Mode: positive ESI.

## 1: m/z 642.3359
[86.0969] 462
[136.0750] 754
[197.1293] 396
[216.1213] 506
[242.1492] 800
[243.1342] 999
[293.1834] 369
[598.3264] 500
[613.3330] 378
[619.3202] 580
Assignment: Small ions: 86.0969 C5H12N+. No confident formula. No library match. Eluted at 4.3 min.

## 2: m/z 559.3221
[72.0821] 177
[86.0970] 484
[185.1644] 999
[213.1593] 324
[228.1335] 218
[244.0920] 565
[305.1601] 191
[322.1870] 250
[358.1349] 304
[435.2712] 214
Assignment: Small ions: 86.0970 C5H12N+. No confident formula. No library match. Eluted at 4.3 min.

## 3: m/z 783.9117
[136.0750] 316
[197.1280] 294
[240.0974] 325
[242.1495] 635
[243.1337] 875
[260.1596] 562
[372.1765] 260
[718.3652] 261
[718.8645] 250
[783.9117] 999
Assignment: No confident formula. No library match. Eluted at 4.4 min.

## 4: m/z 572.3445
[129.1020] 205 [C6H13N2O+]
[136.0748] 111 [C8H10NO+]
[169.1335] 312 [C9H17N2O+]
[197.1274] 254 [C10H17N2O2+]
[217.1327] 177 [C13H17N2O+]
[245.1266] 135
[279.1703] 121 [C15H23N2O3+]
[376.2212] 302
[473.2755] 999 [C25H37N4O5+]
[474.2799] 253
Assignment: [M+H]+ of C30H45N5O6; a weak lead is CC(C)CC(NC(=O)C(Cc1ccccc1)NC(=O)C1CCCN1C(=O)C1CCCN1C(=O)C(N)C(C)C)C(=O)O or something close to it. Class: Polypeptides. Estimated probability 0.57. Eluted at 4.4 min.
Possible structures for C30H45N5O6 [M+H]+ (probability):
- CC(C)CC(NC(=O)C(Cc1ccccc1)NC(=O)C1CCCN1C(=O)C1CCCN1C(=O)C(N)C(C)C)C(=O)O 0.57
- not listed 0.43

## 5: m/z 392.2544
[86.0967] 241 [C5H12N+]
[120.0804] 999 [C8H10N+]
[121.0843] 135
[132.1009] 28
[136.0754] 101 [C8H10NO+]
[233.1647] 201 [C14H21N2O+]
[245.1840] 61 [C12H25N2O3+]
[261.1591] 27
Assignment: [M+H]+ of C21H33N3O4; a weak lead is Phe-Leu-Ile, CCC(C)C(NC(=O)C(CC(C)C)NC(=O)C(N)Cc1ccccc1)C(=O)O or something close to it. Class: Polypeptides. Estimated probability 0.53. Eluted at 4.3 min.

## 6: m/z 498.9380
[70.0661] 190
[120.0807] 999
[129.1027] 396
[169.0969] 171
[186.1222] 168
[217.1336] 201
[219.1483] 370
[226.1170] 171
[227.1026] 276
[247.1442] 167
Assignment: Small ions: 129.1027 C6H13N2O+, 120.0807 C8H10N+, 70.0661 C4H8N+. No confident formula. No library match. Eluted at 4.3 min.

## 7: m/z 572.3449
[120.0804] 102 [C8H10N+]
[169.1330] 312 [C9H17N2O+]
[197.1274] 272 [C10H17N2O2+]
[217.1332] 225 [C13H17N2O+]
[245.1278] 184 [C14H17N2O2+]
[279.1698] 155 [C15H23N2O3+]
[376.2232] 354 [C20H30N3O4+]
[473.2756] 999 [C25H37N4O5+]
[474.2788] 280
[572.3441] 116 [C30H46N5O6+ precursor]
Assignment: [M+H]+ of C30H45N5O6; a weak lead is CC(C)CC(NC(=O)C(Cc1ccccc1)NC(=O)C1CCCN1C(=O)C1CCCN1C(=O)C(N)C(C)C)C(=O)O or something close to it. Class: Polypeptides. Estimated probability 0.54. Eluted at 4.4 min.
Possible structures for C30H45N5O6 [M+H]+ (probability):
- CC(C)CC(NC(=O)C(Cc1ccccc1)NC(=O)C1CCCN1C(=O)C1CCCN1C(=O)C(N)C(C)C)C(=O)O 0.54
- CCC(C)C(NC(=O)C(Cc1ccccc1)NC(=O)C1CCCN1C(=O)C1CCCN1C(=O)C(N)C(C)C)C(=O)O (in silico) 0.05
- not listed 0.41

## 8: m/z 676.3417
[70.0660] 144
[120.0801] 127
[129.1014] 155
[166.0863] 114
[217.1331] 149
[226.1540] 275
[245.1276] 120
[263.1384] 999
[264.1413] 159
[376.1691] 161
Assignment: Small ions: 120.0801 C8H10N+, 70.0660 C4H8N+. No confident formula. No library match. Eluted at 4.4 min.

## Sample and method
Source given for the study: food metagenome
Acquired on: maXis
Sample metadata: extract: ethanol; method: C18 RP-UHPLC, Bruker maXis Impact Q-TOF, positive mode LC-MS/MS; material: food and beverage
Title: Global Foodomics dataset 3500
MassIVE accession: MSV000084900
